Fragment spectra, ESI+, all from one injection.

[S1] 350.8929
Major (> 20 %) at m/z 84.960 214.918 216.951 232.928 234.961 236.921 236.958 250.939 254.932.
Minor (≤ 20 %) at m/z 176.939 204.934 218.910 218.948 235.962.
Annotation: Likely inorganic or metal-containing ion. RT 0.5 min.

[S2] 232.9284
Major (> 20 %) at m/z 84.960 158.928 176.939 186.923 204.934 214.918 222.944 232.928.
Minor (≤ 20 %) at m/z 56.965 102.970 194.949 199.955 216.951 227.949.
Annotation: Likely inorganic or metal-containing ion. RT 0.5 min.

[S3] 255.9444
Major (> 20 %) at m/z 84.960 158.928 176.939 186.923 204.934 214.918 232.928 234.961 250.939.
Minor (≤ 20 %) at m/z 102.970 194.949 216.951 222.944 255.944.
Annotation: Likely inorganic or metal-containing ion. RT 0.5 min.

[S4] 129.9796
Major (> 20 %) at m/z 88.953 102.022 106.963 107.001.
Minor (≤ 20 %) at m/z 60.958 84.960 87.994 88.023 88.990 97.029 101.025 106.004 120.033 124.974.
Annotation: Reads as nickel adduct ion (NiC3H6NO+). RT 0.6 min.

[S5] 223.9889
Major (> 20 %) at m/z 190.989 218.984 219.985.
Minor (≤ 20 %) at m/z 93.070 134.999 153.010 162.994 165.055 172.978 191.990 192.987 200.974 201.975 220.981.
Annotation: Likely metal adduct ion. RT 0.6 min.

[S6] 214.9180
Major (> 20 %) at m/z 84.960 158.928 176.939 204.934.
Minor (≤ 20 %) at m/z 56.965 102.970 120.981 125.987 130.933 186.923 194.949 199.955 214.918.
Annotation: Likely inorganic or metal-containing ion. RT 0.6 min.

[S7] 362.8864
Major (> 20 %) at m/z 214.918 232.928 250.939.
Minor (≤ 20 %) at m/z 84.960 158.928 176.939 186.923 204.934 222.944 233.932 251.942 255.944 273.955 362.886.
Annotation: Likely inorganic or metal-containing ion. RT 0.6 min.

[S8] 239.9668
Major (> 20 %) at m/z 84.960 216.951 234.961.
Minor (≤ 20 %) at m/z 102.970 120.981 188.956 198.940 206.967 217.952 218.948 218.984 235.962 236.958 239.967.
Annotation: Likely inorganic or metal-containing ion. RT 0.6 min.

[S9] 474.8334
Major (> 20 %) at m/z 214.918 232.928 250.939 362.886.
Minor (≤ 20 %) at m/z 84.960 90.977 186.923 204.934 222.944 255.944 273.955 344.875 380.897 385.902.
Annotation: Likely inorganic or metal-containing ion. RT 0.6 min.

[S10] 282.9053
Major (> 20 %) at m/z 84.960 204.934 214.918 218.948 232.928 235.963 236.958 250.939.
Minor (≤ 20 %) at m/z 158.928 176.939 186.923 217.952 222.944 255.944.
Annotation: Likely inorganic or metal-containing ion. RT 0.6 min.

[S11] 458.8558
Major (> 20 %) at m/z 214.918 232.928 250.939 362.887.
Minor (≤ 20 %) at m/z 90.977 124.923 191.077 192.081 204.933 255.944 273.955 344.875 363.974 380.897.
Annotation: Likely inorganic or metal-containing ion. RT 0.6 min.

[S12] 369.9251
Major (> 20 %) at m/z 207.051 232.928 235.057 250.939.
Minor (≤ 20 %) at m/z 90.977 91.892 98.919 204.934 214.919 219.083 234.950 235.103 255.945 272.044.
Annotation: Likely inorganic or metal-containing ion. RT 0.6 min.

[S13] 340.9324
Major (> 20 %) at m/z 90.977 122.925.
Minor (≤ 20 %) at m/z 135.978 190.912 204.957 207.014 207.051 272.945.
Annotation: Likely inorganic or metal-containing ion. RT 0.6 min.

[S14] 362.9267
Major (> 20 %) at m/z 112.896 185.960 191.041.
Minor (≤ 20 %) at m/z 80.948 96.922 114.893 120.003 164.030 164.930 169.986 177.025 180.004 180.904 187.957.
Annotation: Likely inorganic or metal-containing ion. RT 0.6 min.

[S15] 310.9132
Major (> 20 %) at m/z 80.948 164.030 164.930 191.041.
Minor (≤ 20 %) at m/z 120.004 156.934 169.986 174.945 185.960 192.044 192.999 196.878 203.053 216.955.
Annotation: Likely inorganic or metal-containing ion. This scan alone may not settle the call. RT 0.6 min.

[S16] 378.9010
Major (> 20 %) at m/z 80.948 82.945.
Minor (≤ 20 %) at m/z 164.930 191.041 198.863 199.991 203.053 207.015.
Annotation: Likely inorganic or metal-containing ion. RT 0.6 min.

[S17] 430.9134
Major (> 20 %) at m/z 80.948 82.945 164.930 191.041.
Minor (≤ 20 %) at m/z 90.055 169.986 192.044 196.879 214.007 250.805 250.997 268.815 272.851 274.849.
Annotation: Likely inorganic or metal-containing ion. RT 0.6 min.

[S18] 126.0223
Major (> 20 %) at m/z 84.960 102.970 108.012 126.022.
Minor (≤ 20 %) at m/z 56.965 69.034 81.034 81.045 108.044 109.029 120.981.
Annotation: Ion formula C2H8NO3S+; adduct and structure open. Some main peaks are unassigned, so the spectrum may be mixed. RT 0.7 min.

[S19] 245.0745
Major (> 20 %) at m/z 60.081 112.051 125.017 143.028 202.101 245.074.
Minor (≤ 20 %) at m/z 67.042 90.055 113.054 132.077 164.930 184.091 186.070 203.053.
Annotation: Ion formula C7H14N2NaO6+; adduct and structure open. This ion alone may not settle the call. Some main peaks are unassigned, so the spectrum may be mixed. RT 0.7 min.

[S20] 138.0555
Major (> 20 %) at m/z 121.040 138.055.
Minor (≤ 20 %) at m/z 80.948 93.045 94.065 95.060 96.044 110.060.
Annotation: Tentative composition C7H8NO2+. Some main peaks are unassigned, so the spectrum may be mixed. RT 0.7 min.

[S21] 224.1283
Major (> 20 %) at m/z 93.070 [C7H9+ loss of C5H9NO3] 104.993 121.065 [C8H9O+ loss of C4H9NO2] 164.930 165.055 [C9H9O3+ loss of C3H9N] 224.128 [C12H18NO3+ precursor].
Minor (≤ 20 %) at m/z 58.066 [C3H8N+ loss of C9H10O3] 60.081 [C3H10N+ loss of C9H8O3] 61.040 79.054 [C6H7+ loss of C6H11NO3] 96.922 98.919 112.051 172.953.
Annotation: Tentative composition C12H18NO3+. RT 0.7 min.

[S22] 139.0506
Major (> 20 %) at m/z 74.097 80.948 121.040 [C6H5N2O+ loss of H2O] 139.051 [C6H7N2O2+ precursor].
Minor (≤ 20 %) at m/z 79.021 81.034 [C5H5O+ loss of CH2N2O] 82.945 93.045 [C5H5N2+ loss of CH2O2] 94.065 95.060 [C5H7N2+ loss of CO2] 96.044 98.898 110.060 122.043.
Annotation: Likely Urocanic acid, O=C(O)C=Cc1cnc[nH]1 (C6H6N2O2, [M+H]+). RT 0.7 min.
Candidates for C6H6N2O2 [M+H]+, with the chance of each: 0.84 Urocanic acid, O=C(O)C=Cc1cnc[nH]1; 0.16 something else

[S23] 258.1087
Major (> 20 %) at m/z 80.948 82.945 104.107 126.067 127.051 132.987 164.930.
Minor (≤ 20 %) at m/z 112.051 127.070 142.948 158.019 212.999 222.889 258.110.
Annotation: Tentative composition C10H16N3O5+. RT 0.7 min.

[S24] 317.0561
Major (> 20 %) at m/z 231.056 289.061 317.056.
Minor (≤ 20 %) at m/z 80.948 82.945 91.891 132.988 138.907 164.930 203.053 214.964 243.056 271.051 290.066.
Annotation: Neutral losses: CO to 289.061, C3H2O3 to 231.056. RT 0.7 min.

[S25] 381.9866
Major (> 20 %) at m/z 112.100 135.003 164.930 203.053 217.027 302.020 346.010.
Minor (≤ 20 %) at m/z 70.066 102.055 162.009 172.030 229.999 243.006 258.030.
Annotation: Neutral losses: HCl to 346.010, HPO3 to 302.020. Low-mass fragments fit 102.055 C4H8NO2+, 70.066 C4H8N+. RT 0.8 min.

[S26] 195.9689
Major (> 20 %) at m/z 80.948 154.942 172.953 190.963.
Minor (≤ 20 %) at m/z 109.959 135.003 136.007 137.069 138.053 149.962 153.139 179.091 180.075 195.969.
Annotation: Likely inorganic or metal-containing ion. RT 0.8 min.

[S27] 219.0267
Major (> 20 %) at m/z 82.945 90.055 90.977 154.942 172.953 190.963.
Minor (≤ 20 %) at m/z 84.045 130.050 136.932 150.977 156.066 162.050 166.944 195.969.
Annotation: Likely inorganic or metal-containing ion. RT 0.8 min.

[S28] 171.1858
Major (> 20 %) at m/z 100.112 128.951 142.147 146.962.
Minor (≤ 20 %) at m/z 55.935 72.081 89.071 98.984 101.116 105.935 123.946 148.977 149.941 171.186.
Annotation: C10H23N2+; most likely C10H22N2 as [M+H]+. No structure assigned. RT 0.8 min.

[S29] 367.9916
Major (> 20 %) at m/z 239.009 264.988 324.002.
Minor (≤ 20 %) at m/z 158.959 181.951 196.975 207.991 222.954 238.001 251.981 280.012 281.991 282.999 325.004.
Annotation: Likely metal adduct ion. RT 0.8 min.

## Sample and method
Organism: Rattus norvegicus
Mass spectrometer: Q Exactive
Sex: male
Data set: Nicotine Feeding Response Metabolomics
Keywords: nicotine, untargetted metabolomics
